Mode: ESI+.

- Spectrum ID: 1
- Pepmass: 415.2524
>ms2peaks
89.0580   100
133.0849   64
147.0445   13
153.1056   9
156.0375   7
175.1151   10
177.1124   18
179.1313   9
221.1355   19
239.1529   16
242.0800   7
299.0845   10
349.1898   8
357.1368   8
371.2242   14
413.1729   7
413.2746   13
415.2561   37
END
Tentative composition C18H39O10+. tR 2.2 min.

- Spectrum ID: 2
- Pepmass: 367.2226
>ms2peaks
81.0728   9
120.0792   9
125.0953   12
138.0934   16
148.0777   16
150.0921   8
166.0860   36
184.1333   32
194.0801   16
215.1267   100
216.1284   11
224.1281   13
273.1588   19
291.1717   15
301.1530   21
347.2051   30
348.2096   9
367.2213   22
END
By mass alone: 166.0860 C9H12NO2+, 125.0953 C8H13O+. tR 2.9 min.

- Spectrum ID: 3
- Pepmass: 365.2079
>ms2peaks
95.0844   12 [C7H11+]
124.0759   12 [C7H10NO+]
134.0608   10
136.0767   20
138.0908   25 [C8H12NO+]
148.0754   83 [C9H10NO+]
149.0805   9
152.0704   12 [C8H10NO2+]
166.0863   100 [C9H12NO2+ loss of C10H17NO3]
167.0902   19
194.0804   21 [C10H12NO3+ loss of C9H17NO2]
231.1494   26
238.1065   11 [C12H16NO4+ loss of C7H13NO]
273.1596   67
291.1706   48
301.1505   21
319.1643   38 [C17H23N2O4+ loss of C2H6O]
347.2051   10
END
Tentative composition C19H29N2O5+. tR 2.9 min.

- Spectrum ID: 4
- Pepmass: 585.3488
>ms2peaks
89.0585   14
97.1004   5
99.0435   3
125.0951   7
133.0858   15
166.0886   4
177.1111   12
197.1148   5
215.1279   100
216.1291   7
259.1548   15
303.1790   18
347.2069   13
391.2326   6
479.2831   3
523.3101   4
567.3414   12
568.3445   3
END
Ion C27H53O13+, likely [M+H]+ of C27H52O13; structure open. tR 3.0 min.

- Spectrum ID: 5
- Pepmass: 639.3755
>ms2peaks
89.0592   11
133.0862   15
225.1404   14
285.1576   17 [C17H21N2O2+]
301.1555   43 [C20H19N3+•]
329.1462   13 [C15H23NO7+•]
343.1633   21 [C19H23N2O4+]
344.1725   56 [C19H24N2O4+•]
345.1786   14
468.2492   74 [C28H36O6+•]
469.2468   18
591.3134   17 [C33H43N4O6+ loss of C2H8O]
593.3333   100
594.3375   27
636.3575   11
637.3326   17
637.3714   18
639.3705   25 [C35H51N4O7+ precursor]
END
Tentative composition C35H51N4O7+. tR 3.1 min.

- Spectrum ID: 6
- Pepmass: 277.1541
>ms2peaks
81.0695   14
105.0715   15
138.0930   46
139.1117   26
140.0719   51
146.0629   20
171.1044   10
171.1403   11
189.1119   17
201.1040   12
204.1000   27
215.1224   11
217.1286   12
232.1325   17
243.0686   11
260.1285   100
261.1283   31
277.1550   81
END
Tentative composition C15H21N2O3+. tR 3.1 min.

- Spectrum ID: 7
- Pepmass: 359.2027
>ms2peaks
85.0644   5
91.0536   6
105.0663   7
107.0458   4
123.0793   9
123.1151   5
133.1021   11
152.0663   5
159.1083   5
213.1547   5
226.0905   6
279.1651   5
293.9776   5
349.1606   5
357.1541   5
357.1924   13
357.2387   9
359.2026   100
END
By mass alone: 91.0536 C7H7+, 85.0644 C5H9O+. tR 3.2 min.

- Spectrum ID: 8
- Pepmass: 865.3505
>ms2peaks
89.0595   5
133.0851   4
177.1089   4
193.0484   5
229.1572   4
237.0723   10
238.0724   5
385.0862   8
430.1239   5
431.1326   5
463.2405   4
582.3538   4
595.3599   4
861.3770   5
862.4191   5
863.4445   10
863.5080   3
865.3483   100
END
By mass alone: 133.0851 C6H13O3+, 89.0595 C4H9O2+. tR 3.4 min.

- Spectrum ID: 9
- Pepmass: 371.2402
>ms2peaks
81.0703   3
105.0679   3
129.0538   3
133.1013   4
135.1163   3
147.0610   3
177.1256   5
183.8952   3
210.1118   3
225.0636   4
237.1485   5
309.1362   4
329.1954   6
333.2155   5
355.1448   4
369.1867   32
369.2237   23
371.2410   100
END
By mass alone: 135.1163 C10H15+, 129.0538 C6H9O3+. tR 3.5 min.

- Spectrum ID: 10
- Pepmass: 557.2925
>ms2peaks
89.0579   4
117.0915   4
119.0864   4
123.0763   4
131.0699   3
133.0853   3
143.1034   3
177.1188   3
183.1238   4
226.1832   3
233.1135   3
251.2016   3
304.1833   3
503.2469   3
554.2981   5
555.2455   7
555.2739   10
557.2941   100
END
By mass alone: 133.0853 C6H13O3+, 131.0699 C6H11O3+. tR 3.6 min.

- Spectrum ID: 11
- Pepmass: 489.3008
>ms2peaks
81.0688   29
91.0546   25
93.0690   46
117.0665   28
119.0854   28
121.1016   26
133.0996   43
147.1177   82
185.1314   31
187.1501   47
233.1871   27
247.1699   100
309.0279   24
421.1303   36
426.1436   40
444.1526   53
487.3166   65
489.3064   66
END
By mass alone: 119.0854 C9H11+, 93.0690 C7H9+. tR 4.1 min.

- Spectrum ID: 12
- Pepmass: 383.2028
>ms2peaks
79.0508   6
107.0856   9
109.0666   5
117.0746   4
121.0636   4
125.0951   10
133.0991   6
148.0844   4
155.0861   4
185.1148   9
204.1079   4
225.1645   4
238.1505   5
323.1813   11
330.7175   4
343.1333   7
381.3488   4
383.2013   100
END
Losses from the precursor: C2H4O2 to 323.1813. By mass alone: 125.0951 C8H13O+, 107.0856 C8H11+. tR 4.1 min.

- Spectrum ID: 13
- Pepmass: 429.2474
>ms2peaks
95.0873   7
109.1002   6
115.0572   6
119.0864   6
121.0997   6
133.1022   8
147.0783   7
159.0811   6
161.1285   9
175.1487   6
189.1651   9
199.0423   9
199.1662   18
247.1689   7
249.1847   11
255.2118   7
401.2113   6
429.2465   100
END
Tentative composition C22H37O8+. tR 4.5 min.

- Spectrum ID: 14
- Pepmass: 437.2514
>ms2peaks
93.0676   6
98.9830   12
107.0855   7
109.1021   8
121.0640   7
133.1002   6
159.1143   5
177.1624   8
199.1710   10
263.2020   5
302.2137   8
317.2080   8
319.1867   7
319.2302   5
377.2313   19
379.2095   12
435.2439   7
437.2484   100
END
Tentative composition C22H38NaO7+. This spectrum alone may not be enough to confirm it. tR 4.6 min.

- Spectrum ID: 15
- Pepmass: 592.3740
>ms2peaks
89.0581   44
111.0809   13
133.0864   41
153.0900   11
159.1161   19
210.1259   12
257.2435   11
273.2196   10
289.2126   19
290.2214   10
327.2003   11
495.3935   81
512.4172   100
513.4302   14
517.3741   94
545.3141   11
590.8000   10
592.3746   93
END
By mass alone: 159.1161 C12H15+. tR 4.6 min.

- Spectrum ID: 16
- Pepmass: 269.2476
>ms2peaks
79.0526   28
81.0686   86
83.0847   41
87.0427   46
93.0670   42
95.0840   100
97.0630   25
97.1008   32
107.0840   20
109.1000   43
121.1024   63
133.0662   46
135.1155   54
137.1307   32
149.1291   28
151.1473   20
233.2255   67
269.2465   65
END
The ion is C17H33O2+. This scan alone may not settle the call. tR 4.7 min.

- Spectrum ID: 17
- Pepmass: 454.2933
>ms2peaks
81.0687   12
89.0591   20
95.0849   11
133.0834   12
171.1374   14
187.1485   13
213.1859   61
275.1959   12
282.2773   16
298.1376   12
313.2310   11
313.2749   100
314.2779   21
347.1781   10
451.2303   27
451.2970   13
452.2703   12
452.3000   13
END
Tentative composition C21H45NO7P+. tR 4.8 min.

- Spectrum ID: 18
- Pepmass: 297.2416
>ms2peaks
81.0675   23
83.0835   12
93.0677   17
95.0834   60
97.0637   12 [C6H9O+]
97.1023   16
109.1005   31 [C8H13+ loss of C10H20O3]
111.0800   12 [C7H11O+ loss of C11H22O2]
137.1341   14
153.1266   46 [C10H17O+ loss of C8H16O2]
163.1480   20 [C12H19+ loss of C6H14O3]
169.1568   20
179.1792   10 [C13H23+ loss of C5H10O3]
183.1368   100 [C11H19O2+ loss of C7H14O]
184.1365   10
251.2356   63 [C17H31O+ loss of CH2O2]
261.2215   28
279.2311   50 [C18H31O2+ loss of H2O]
END
Ion C18H33O3+, likely [M+H]+ of C18H32O3; structure open. tR 5.3 min.

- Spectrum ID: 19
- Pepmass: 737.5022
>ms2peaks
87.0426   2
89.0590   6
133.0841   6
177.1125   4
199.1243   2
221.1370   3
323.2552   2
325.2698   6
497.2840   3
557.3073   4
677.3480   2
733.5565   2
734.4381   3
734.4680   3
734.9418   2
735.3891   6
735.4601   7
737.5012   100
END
By mass alone: 89.0590 C4H9O2+. tR 5.5 min.

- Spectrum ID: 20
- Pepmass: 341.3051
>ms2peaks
79.0527   27
81.0690   94 [C6H9+]
83.0844   33 [C6H11+]
87.0430   29 [C4H7O2+]
93.0687   44 [C7H9+]
95.0841   86 [C7H11+]
97.1003   46 [C7H13+]
107.0856   36 [C8H11+]
109.1006   72 [C8H13+]
121.1004   87 [C9H13+]
123.1152   33
133.1006   27 [C10H13+]
135.1163   67 [C10H15+]
147.1169   28 [C11H15+ loss of C10H26O3]
191.1787   23
287.2724   52 [C21H35+ loss of 3 H2O]
305.2852   42
323.2955   100
END
Ion C21H41O3+, likely [M+H]+ of C21H40O3; structure open. tR 5.6 min.
Chance of each structure for C21H40O3 [M+H]+: henicosa-12,15-diene-1,2,4-triol, CCCCCC=CCC=CCCCCCCCC(O)CC(O)CO, p=0.27 | henicosa-12,15-diene-1,2,3-triol, CCCCCC=CCC=CCCCCCCCCC(O)C(O)CO, p=0.05 | other, p=0.68

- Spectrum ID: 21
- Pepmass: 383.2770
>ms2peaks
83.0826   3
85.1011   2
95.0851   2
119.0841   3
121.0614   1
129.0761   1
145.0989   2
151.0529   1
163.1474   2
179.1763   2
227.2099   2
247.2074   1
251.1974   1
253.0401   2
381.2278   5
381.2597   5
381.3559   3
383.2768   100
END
By mass alone: 163.1474 C12H19+, 95.0851 C7H11+, 85.1011 C6H13+. tR 6.0 min.

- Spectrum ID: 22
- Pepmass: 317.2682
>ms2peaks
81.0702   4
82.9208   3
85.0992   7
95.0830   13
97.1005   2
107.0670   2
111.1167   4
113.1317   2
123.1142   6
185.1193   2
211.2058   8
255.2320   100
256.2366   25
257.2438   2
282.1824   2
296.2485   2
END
The ion is C18H37O4+. This scan alone may not settle the call. tR 6.0 min.

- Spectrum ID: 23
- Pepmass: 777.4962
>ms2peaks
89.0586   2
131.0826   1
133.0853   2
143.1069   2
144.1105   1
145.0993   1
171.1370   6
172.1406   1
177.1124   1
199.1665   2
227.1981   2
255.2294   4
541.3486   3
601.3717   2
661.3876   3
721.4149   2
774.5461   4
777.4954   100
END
By mass alone: 171.1370 C10H19O2+, 133.0853 C6H13O3+. tR 6.0 min.

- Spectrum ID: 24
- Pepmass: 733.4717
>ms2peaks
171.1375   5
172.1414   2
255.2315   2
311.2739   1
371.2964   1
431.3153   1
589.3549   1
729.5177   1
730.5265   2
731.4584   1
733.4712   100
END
Ion C36H70NaO13+, likely [M+Na]+ of C36H70O13; structure open. tR 6.1 min.

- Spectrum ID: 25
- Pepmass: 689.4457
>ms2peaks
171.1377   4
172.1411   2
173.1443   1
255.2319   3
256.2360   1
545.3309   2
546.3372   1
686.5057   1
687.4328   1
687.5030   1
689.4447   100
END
Tentative composition C34H66NaO12+. Another ion of the same compound would help confirm this. tR 6.1 min.

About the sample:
Species: Homo sapiens
Mass spectrometer: maXis
Study design: Fecal samples from American Gut Project participants, a subset chosen for high or low plant consumption.
Preparation in this study: Fecal samples extracted with ethanol; C18 reversed-phase UPLC on a Bruker maXis Impact, positive-mode LC-MS/MS.
Method: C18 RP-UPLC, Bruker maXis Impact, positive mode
Extract: ethanol
Material: feces
Study: AGP high/low plant consumption subset
Keywords: fecal, human
